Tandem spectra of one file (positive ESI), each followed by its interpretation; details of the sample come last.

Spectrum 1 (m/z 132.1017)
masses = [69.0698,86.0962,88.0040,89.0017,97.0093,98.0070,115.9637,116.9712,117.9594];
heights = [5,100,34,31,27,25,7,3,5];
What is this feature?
Ion C6H14NO2+, likely [M+H]+ of C6H13NO2; structure open. Much of the strong signal is not assigned to this ion. Retention time: 5.0 min.

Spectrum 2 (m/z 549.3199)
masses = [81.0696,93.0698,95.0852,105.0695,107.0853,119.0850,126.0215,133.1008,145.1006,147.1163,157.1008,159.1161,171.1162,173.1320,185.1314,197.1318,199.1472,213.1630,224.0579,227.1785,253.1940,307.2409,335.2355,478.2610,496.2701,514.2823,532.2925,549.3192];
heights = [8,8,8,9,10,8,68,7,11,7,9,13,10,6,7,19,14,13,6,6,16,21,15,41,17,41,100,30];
label = ["C6H9+","C7H9+","C7H11+","C8H9+","C8H11+","C9H11+","C2H8NO3S+","C10H13+","C11H13+","C11H15+","C12H13+","C12H15+","C13H15+","C13H17+","C14H17+","C15H17+","C15H19+","C16H21+","C7H14NO5S+","C17H23+","C19H25+","","","C26H40NO5S+ (H9NO3 lost)","C26H42NO6S+ (2 H2O + NH3 lost)","C26H44NO7S+ (H2O + NH3 lost)","C26H46NO8S+ (NH3 lost)","C26H49N2O8S+ (precursor)"]
What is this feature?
[M+NH4]+ of C26H45NO8S; a weak lead is CC(CC(O)C(=O)NCCS(=O)(=O)O)C1CCC2C3C(O)CC4CC(O)CCC4(C)C3CC(O)C12C or something close to it. Class: Steroids and steroid derivatives. Retention time: 5.0 min.
Structure candidates for C26H45NO8S [M+NH4]+, most likely first: CC(CC(O)C(=O)NCCS(=O)(=O)O)C1CCC2C3C(O)CC4CC(O)CCC4(C)C3CC(O)C12C 25% | CC(CC(O)C(=O)NCCS(=O)(=O)O)C1CC(O)C2C3C(O)CC4CC(O)CCC4(C)C3CCC12C 7% | not listed 68%

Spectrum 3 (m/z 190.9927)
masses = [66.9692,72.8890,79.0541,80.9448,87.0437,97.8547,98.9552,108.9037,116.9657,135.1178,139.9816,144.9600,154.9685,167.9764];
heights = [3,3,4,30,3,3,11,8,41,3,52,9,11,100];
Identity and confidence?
Reads as inorganic or metal-containing ion. Retention time: 5.1 min.

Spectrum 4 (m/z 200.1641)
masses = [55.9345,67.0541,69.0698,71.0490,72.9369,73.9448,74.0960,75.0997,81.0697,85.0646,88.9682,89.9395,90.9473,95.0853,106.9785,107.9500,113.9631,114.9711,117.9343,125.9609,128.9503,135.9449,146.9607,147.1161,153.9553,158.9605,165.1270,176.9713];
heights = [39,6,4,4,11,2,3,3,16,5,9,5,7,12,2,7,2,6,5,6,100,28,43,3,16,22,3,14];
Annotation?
Tentative composition C11H22NO2+. Much of the strong signal is not assigned to this ion. Retention time: 5.1 min.

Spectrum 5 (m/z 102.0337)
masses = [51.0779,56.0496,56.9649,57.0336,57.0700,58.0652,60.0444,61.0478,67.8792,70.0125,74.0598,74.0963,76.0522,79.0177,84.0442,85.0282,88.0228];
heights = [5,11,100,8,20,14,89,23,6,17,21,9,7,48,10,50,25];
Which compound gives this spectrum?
Tentative composition C7H4N+. Another ion of the same compound would help confirm this. Much of the strong signal is not assigned to this ion. Retention time: 5.1 min.

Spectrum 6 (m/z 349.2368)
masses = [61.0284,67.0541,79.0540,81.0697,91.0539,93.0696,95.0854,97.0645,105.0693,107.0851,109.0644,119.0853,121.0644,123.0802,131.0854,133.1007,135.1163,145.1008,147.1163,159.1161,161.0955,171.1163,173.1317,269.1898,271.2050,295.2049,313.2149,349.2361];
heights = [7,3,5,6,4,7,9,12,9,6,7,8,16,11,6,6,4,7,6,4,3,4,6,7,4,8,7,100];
label = ["C2H5O2+","C5H7+","C6H7+","C6H9+","C7H7+","C7H9+","C7H11+","C6H9O+","C8H9+","C8H11+","C7H9O+","C9H11+","C8H9O+","C8H11O+","C10H11+","C10H13+","C10H15+","C11H13+","C11H15+","C12H15+","C11H13O+","C13H15+","C13H17+","C19H25O+ (C2H8O3 lost)","C19H27O+ (C2H6O3 lost)","C21H27O+ (3 H2O lost)","C21H29O2+ (2 H2O lost)","C21H33O4+ (precursor)"]
Best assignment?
[M+H]+ of C21H32O4; best candidate, uncertain: 20beta-dihydrocorticosterone, CC12CCC(=O)C=C1CCC1C2C(O)CC2(C)C(C(O)CO)CCC12. Class: Steroids and steroid derivatives. Retention time: 5.1 min.
Structure candidates for C21H32O4 [M+H]+, most likely first: 20beta-dihydrocorticosterone, CC12CCC(=O)C=C1CCC1C2C(O)CC2(C)C(C(O)CO)CCC12 52% | CC12CCC3C(CCC4=CC(=O)CC(O)C43C)C1CCC2C(O)CO 5% | not listed 43%

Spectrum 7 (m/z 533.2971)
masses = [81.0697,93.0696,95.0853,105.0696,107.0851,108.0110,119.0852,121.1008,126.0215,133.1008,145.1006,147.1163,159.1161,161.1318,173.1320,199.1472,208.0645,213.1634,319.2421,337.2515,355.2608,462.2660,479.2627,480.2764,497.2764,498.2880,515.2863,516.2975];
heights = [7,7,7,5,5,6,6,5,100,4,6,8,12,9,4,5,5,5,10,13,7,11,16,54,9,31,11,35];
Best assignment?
Composition C26H46NO8S+; not identified further. What was isolated is the M+1 isotope of that ion. Retention time: 5.2 min.

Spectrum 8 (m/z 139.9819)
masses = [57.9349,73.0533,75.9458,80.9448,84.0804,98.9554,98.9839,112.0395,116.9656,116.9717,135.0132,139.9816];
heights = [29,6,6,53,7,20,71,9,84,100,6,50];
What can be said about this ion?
Reads as inorganic or metal-containing ion. Retention time: 5.2 min.

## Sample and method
Organism or sample type: Mus musculus
Instrument: Q Exactive
Project: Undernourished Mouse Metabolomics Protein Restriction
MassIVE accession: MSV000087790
